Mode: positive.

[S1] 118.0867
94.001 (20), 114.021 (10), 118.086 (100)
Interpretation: Best ion formula, uncertain: C5H12NO2+. A better scan would help confirm this. Retention time: 9.1 min.

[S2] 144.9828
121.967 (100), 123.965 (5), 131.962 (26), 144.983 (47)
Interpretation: Best ion formula, uncertain: C2H7ClO3P+. A better scan would help confirm this. Some main peaks are unassigned, so the spectrum may be mixed. Retention time: 9.3 min.

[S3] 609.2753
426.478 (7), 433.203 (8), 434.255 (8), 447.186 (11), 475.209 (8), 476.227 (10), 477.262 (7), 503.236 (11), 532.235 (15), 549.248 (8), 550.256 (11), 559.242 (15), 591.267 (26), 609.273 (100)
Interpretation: Best ion formula, uncertain: C35H37N4O6+. A better scan would help confirm this. Confidence 0.76. Retention time: 9.7 min.
Assigned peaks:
- 609.273: C35H37N4O6+ (precursor)
- 549.248: C33H33N4O4+
- 503.236: C33H31N2O3+
- 447.186: C33H23N2+

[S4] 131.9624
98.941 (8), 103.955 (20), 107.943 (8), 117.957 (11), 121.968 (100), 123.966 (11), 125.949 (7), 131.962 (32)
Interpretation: Likely inorganic or metal-containing ion. Confidence 0.80. Retention time: 9.8 min.

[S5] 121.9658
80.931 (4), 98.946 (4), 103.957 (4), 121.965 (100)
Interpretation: Likely inorganic or metal-containing ion. A better scan would help confirm this. Confidence 0.75. Retention time: 10.0 min.

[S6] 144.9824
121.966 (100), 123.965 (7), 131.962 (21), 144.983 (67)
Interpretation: Likely inorganic or metal-containing ion. Confidence 0.80. Retention time: 10.0 min.

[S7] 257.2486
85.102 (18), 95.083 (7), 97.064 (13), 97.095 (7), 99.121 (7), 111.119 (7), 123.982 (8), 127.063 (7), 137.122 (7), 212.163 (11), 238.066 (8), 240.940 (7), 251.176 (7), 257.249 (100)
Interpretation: Best ion formula, uncertain: C16H33O2+. Retention time: 10.1 min.

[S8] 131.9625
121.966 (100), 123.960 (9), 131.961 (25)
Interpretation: Likely inorganic or metal-containing ion. A better scan would help confirm this. Confidence 0.77. Retention time: 10.3 min.

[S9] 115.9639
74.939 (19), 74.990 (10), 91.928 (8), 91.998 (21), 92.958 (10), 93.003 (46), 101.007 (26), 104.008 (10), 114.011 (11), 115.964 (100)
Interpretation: Likely inorganic or metal-containing ion. A better scan would help confirm this. Confidence 0.56. Retention time: 10.5 min.

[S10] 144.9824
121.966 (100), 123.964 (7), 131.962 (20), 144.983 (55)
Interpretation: Likely inorganic or metal-containing ion. Confidence 0.80. Retention time: 10.7 min.

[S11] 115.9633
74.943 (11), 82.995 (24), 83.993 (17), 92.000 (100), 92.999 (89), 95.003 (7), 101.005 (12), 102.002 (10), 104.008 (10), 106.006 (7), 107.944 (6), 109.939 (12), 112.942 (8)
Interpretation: Likely inorganic or metal-containing ion. A better scan would help confirm this. Confidence 0.68. Retention time: 11.1 min.

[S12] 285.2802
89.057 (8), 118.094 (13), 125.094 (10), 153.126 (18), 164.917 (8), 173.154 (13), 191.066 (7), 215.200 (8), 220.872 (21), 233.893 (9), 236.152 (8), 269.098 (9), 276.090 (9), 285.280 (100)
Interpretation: The ion is C18H37O2+. A better scan would help confirm this. Retention time: 11.1 min.

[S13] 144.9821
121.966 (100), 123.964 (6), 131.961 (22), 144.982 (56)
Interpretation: Likely inorganic or metal-containing ion. Confidence 0.80. Retention time: 11.2 min.

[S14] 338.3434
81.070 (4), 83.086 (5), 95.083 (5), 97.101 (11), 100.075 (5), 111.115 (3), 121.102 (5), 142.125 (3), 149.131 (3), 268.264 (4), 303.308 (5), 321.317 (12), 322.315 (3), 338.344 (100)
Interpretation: Ion C22H44NO+, likely [M+H]+ of C22H43NO; structure open. Confidence 0.75. Retention time: 11.4 min.
Assigned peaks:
- 338.344: C22H44NO+ (precursor)
- 321.317: C22H41O+
- 268.264: C17H34NO+
- 149.131: C11H17+
- 121.102: C9H13+
- 100.075: C5H10NO+
- 97.101: C7H13+
- 83.086: C6H11+
- 81.070: C6H9+

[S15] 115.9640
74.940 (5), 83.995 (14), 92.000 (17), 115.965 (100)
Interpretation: Likely inorganic or metal-containing ion. A better scan would help confirm this. Confidence 0.76. Retention time: 11.5 min.

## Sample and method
Source: Citrus sinensis
MS platform: maXis 4G
Extract: ethanol
Strain: Valencia orange
Material: leaf
Data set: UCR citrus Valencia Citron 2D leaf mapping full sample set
